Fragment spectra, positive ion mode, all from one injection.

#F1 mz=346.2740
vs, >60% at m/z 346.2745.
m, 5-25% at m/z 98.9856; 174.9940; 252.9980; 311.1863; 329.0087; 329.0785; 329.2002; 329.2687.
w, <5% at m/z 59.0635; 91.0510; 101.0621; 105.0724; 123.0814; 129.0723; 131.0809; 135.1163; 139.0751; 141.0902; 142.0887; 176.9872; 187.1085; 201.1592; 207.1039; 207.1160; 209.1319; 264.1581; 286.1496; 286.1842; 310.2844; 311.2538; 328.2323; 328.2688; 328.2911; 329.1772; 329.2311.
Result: Ion formula probably C22H36NO2+. RT 1.7 min.

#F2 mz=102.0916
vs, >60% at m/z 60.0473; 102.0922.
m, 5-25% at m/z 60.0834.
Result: Ion formula probably C5H12NO+. RT 1.8 min.

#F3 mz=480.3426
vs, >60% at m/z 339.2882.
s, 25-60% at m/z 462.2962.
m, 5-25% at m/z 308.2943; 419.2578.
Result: Ion formula probably C24H51NO6P+. (p = 0.57). RT 1.8 min.
Fragment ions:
339.2882 C21H39O3+
308.2943 C20H38NO+

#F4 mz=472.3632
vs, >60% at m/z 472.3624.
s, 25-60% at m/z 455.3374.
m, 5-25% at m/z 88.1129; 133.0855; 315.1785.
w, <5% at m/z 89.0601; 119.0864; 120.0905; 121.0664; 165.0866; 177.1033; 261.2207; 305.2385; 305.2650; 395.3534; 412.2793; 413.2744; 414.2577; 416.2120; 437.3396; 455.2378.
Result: The ion is C26H50NO6+. This scan alone may not settle the call. (p = 0.93). RT 1.8 min.
Fragment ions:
472.3624 C26H50NO6+ precursor
455.3374 C26H47O6+
412.2793 C23H40O6+•
395.3534 C25H47O3+
315.1785 C16H27O6+

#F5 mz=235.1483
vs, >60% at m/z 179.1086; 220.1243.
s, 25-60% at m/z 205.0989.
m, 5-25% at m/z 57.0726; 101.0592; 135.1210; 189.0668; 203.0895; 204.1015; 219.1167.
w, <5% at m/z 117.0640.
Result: Ion formula probably C18H19+. Possibly formed in the source. (p = 0.82). RT 1.9 min.
Fragment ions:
220.1243 C17H16+•
219.1167 C17H15+

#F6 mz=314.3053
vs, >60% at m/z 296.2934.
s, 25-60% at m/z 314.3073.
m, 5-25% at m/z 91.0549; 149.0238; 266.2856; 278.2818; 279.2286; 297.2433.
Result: Ion formula probably C19H40NO2+. This spectrum alone may not be enough to confirm it. (p = 0.65). RT 1.9 min.
Structure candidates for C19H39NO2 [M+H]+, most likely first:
Heptadecanoyl Ethanolamide, CCCCCCCCCCCCCCCCC(=O)NCCO, p=12%
N-(3-hydroxypropyl)hexadecanamide, CCCCCCCCCCCCCCCC(=O)NCCCO, p=7%
other, p=81%
Fragment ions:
314.3073 C19H40NO2+ precursor
296.2934 C19H38NO+
266.2856 C18H36N+
91.0549 C7H7+

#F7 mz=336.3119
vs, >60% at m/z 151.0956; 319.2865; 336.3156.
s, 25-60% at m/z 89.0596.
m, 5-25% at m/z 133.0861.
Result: Precursor loses NH3 to 319.2865. Low-mass fragments fit 133.0861 C6H13O3+, 89.0596 C4H9O2+. Formula: undetermined. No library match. RT 1.9 min.

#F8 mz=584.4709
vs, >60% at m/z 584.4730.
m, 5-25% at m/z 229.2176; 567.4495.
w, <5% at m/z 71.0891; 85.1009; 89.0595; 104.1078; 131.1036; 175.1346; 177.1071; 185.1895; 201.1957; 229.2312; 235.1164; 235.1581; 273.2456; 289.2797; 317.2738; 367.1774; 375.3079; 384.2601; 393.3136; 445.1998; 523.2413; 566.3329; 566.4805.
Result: Low-mass fragments fit 104.1078 C5H14NO+, 89.0595 C4H9O2+, 85.1009 C6H13+. Formula: undetermined. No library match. RT 1.9 min.

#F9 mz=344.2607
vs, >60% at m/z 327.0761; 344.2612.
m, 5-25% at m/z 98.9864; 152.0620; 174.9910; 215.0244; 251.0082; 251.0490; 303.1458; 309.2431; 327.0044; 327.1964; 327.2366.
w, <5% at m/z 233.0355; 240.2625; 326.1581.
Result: Ion formula probably C19H38NO2S+. Much of the strong signal is not assigned to this ion. RT 1.9 min.

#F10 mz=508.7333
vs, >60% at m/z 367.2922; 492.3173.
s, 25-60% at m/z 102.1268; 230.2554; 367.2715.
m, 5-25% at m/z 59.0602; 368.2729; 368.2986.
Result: Low-mass fragments fit 102.1268 C6H16N+, 59.0602 C2H7N2+. Formula: undetermined. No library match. RT 1.9 min.

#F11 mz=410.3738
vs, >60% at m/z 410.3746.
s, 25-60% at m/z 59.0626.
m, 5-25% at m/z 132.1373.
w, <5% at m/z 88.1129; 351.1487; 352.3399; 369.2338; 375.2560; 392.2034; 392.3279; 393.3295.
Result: Low-mass fragments fit 132.1373 C7H18NO+, 88.1129 C5H14N+. Formula: undetermined. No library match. RT 2.0 min.

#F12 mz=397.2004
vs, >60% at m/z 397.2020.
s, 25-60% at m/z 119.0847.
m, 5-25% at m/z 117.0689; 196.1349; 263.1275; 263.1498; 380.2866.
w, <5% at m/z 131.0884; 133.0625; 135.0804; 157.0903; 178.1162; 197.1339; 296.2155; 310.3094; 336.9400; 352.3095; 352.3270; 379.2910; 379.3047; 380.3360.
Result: Low-mass fragments fit 119.0847 C9H11+, 117.0689 C9H9+. Formula: undetermined. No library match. RT 2.1 min.

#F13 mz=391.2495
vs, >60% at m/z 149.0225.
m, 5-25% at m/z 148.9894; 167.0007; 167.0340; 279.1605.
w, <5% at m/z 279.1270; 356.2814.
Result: Tentative formulas, best first: C20H39O5S+, score 0.09. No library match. RT 2.2 min.

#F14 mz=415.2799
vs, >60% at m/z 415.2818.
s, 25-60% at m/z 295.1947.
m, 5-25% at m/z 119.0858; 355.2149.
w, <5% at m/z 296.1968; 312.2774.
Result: Ion formula probably C21H44KO5+. Another ion of the same compound would help confirm this. RT 2.2 min.

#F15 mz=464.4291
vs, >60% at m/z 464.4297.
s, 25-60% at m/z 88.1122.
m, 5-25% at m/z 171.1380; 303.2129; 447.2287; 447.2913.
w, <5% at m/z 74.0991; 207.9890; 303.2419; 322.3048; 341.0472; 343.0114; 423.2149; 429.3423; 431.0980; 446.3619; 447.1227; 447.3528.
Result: Low-mass fragments fit 171.1380 C10H19O2+, 88.1122 C5H14N+. Formula: undetermined. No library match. RT 2.2 min.

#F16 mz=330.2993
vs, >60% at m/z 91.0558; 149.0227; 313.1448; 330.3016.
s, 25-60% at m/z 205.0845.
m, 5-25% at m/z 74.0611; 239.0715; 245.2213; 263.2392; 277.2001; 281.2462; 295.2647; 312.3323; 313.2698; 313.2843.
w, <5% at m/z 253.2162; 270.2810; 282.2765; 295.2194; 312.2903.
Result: Ion formula probably C19H40NO3+. This spectrum alone may not be enough to confirm it. RT 2.3 min.

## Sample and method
Sample origin: Homo sapiens
Treatment: oleic acid 200 uM
Method: positive mode QTOF lipidomics
Genotype: PPP1R3B knockdown (shRNA 2640)
Medium: delipidated serum DMEM
Material: cultured hepatoma cells
Strain: HuH-7 Lok
Time: 24 h
Dataset: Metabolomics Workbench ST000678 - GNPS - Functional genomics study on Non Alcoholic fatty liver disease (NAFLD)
